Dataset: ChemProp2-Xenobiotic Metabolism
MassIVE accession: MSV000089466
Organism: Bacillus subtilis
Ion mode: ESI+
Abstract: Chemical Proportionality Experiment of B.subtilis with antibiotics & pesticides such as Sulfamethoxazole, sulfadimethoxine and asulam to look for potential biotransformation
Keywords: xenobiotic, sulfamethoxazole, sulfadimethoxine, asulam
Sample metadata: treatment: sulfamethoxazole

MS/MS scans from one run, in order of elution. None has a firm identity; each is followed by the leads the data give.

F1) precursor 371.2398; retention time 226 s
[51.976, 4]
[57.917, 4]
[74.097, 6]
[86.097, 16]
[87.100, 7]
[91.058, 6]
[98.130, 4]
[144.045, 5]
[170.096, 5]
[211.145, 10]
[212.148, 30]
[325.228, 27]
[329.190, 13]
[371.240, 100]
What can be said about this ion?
Small ions: 86.097 C5H12N+, 74.097 C4H12N+. Commonly read as 86.097 (leucine or isoleucine immonium), though other structures fit. No confident formula. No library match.

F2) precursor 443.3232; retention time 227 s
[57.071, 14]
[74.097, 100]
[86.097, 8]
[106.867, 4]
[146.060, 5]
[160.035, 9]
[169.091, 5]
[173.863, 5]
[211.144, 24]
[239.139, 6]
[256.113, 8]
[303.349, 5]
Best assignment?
Small ions: 86.097 C5H12N+, 74.097 C4H12N+. Formula candidates: C22H43N4O5+, score 0.12. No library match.

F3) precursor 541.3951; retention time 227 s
[57.034, 7] <C3H5O+>
[59.050, 100] <C3H7O+>
[74.097, 3]
[117.092, 14] <C6H13O2+>
[217.249, 15]
[303.319, 3]
Which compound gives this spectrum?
[M+H]+ of C27H56O10, probably PPG (9), CC(O)COC(C)COC(C)COC(C)COC(C)COC(C)COC(C)COC(C)COC(C)CO. Class: Organooxygen compounds.
Candidates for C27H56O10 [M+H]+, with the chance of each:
0.70 PPG (9), CC(O)COC(C)COC(C)COC(C)COC(C)COC(C)COC(C)COC(C)COC(C)CO
0.30 something else
